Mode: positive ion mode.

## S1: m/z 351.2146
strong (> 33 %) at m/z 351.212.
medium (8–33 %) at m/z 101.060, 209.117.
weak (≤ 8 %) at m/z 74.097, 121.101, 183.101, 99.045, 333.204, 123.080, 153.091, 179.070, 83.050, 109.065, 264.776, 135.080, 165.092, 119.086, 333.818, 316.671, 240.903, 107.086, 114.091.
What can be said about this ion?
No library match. No confident formula. Precursor loses H2O to 333.204. Fragments with one fitting formula: 121.101 C9H13+, 119.086 C9H11+, 107.086 C8H11+, 101.060 C5H9O2+, 99.045 C5H7O2+, 83.050 C5H7O+, 74.097 C4H12N+. It comes off at 8.3 min.

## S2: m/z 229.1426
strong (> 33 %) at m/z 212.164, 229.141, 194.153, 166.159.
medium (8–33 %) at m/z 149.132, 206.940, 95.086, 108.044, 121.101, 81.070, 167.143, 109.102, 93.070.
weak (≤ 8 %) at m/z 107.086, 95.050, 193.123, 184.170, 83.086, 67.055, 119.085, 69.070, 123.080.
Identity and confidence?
Ion formula probably C12H21O4+. A better scan would help confirm this. It comes off at 8.2 min.

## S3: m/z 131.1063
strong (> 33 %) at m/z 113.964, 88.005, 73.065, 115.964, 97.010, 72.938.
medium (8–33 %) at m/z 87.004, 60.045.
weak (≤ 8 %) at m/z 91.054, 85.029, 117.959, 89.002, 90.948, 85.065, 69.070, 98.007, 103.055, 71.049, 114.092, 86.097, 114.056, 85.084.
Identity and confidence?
Likely formula C7H14O2 ([M+H]+, ion C7H15O2+). Some main peaks are unassigned, so the spectrum may be mixed. It comes off at 8.1 min.

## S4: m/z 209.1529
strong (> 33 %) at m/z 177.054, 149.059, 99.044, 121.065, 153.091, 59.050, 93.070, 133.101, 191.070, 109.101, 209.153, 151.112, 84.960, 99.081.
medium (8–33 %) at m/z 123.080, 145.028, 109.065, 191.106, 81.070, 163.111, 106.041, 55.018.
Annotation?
The ion is C13H21O2+. Confidence 1.00. It comes off at 8.1 min.
Assigned peaks: 55.018: C3H3O+ | 59.050: C3H7O+ | 81.070: C6H9+ | 93.070: C7H9+ | 99.044: C5H7O2+ | 99.081: C6H11O+ | 106.041: C7H6O+• | 109.065: C7H9O+ | 109.101: C8H13+ | 121.065: C8H9O+ loss of C5H12O | 123.080: C8H11O+ loss of C5H10O | 133.101: C10H13+ loss of C3H8O2 | 151.112: C10H15O+ loss of C3H6O | 153.091: C9H13O2+ loss of C4H8 | 163.111: C11H15O+ loss of C2H6O | 209.153: precursor

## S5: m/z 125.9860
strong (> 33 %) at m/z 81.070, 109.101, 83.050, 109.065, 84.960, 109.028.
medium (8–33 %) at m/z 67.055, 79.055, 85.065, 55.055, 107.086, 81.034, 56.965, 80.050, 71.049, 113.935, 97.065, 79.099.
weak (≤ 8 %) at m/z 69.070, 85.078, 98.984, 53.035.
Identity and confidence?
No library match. No confident formula. It comes off at 8.3 min.

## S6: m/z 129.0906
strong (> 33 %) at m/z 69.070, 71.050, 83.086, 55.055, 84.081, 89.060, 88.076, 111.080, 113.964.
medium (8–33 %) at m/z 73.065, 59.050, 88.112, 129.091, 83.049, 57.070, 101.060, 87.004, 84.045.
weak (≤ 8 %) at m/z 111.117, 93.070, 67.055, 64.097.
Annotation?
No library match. No confident formula. Precursor loses H2O to 111.080, CH2O2 to 83.086, C2H6O to 83.049, C2H4O2 to 69.070. Fragments with one fitting formula: 89.060 C4H9O2+, 88.076 C4H10NO+, 84.081 C5H10N+, 84.045 C4H6NO+, 83.086 C6H11+, 83.049 C5H7O+, 73.065 C4H9O+, 71.050 C4H7O+, 69.070 C5H9+, 67.055 C5H7+, 59.050 C3H7O+, 57.070 C4H9+, 55.055 C4H7+. Possible markers: 89.060 (polyethylene glycol unit), 84.081 (lysine or pipecolate immonium). It comes off at 8.1 min.

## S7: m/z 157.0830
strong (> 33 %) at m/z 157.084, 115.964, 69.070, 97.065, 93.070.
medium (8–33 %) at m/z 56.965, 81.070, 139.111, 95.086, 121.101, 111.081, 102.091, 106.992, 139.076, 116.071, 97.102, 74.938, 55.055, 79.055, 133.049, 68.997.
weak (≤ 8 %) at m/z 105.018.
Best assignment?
Ion formula probably C6H14NaO3+. A better scan would help confirm this. Some main peaks are unassigned, so the spectrum may be mixed. It comes off at 8.2 min.

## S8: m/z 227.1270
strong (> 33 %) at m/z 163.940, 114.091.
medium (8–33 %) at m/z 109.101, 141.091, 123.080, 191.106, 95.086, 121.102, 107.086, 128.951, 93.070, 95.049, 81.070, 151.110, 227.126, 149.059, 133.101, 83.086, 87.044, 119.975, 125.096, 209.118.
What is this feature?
Likely formula C12H18O4 ([M+H]+, ion C12H19O4+). Confidence 0.75. It comes off at 8.3 min.
Assigned peaks: 81.070: C6H9+ | 83.086: C6H11+ | 87.044: C4H7O2+ | 93.070: C7H9+ | 95.049: C6H7O+ | 95.086: C7H11+ | 107.086: C8H11+ | 109.101: C8H13+ | 121.102: C9H13+ | 123.080: C8H11O+ | 125.096: C8H13O+ | 133.101: C10H13+ loss of C2H6O4 | 141.091: C8H13O2+ loss of C4H6O2 | 149.059: C9H9O2+ loss of C3H10O2 | 151.110: C10H15O+ loss of C2H4O3 | 191.106: C12H15O2+ loss of 2 H2O | 209.118: C12H17O3+ loss of H2O | 227.126: precursor

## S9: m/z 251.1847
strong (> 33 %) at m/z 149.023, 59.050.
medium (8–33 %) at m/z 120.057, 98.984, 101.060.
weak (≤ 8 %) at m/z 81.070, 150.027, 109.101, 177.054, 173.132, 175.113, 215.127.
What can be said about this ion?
Ion formula probably C12H27O5+. This spectrum alone may not be enough to confirm it. Some main peaks are unassigned, so the spectrum may be mixed. It comes off at 8.2 min.

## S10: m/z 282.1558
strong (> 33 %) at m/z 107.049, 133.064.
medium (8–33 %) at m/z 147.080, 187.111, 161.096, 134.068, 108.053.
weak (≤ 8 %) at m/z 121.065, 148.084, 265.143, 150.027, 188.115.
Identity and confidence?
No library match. No confident formula. It comes off at 8.2 min.

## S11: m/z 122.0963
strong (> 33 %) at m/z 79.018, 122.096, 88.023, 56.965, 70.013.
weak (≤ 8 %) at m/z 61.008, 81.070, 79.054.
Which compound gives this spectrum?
Ion formula probably C8H12N+. A better scan would help confirm this. Some main peaks are unassigned, so the spectrum may be mixed. It comes off at 8.2 min.

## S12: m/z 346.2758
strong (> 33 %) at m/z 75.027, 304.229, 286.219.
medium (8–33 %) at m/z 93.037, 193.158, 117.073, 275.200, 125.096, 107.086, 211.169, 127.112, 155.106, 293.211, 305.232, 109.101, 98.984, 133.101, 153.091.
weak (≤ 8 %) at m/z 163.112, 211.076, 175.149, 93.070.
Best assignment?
Ion formula probably C19H40NO2S+. A better scan would help confirm this. Confidence 0.67. It comes off at 8.2 min.
Assigned peaks: 75.027: C3H7S+ | 93.037: C3H9OS+ | 93.070: C7H9+ | 107.086: C8H11+ | 109.101: C8H13+ | 117.073: C6H13S+ | 125.096: C8H13O+ | 127.112: C8H15O+ | 133.101: C10H13+ | 153.091: C9H13O2+ | 155.106: C9H15O2+ | 163.112: C11H15O+ | 175.149: C13H19+ | 211.169: C13H23O2+ | 286.219: C16H32NOS+ loss of C3H8O | 304.229: C16H34NO2S+ loss of C3H6

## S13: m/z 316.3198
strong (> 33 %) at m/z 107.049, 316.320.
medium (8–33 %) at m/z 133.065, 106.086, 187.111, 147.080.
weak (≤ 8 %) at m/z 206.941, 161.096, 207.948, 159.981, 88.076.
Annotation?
The ion is C19H42NO2+. It comes off at 8.2 min.

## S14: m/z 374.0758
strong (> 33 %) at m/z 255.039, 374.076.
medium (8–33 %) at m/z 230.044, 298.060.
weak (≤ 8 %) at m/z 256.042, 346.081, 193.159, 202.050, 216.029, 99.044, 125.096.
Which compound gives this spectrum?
Ion formula probably C20H12N3O5+. This ion alone may not settle the call. Confidence 0.89. It comes off at 8.2 min.
Assigned peaks: 216.029: C11H6NO4+ | 230.044: C12H8NO4+ | 255.039: C13H7N2O4+ | 346.081: C19H12N3O4+ loss of CO | 374.076: precursor

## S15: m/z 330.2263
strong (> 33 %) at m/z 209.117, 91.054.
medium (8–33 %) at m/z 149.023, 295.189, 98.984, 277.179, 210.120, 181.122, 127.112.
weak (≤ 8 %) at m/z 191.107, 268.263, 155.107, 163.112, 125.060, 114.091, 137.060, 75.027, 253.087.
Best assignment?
Likely formula C17H28O5 ([M+NH4]+, ion C17H32NO5+). Some main peaks are unassigned, so the spectrum may be mixed. It comes off at 8.2 min.

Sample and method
Listed for the study as a whole: Bacteria, Fungi
Mass spectrometer: Q Exactive Plus
Material: building material coupon swab
Setting: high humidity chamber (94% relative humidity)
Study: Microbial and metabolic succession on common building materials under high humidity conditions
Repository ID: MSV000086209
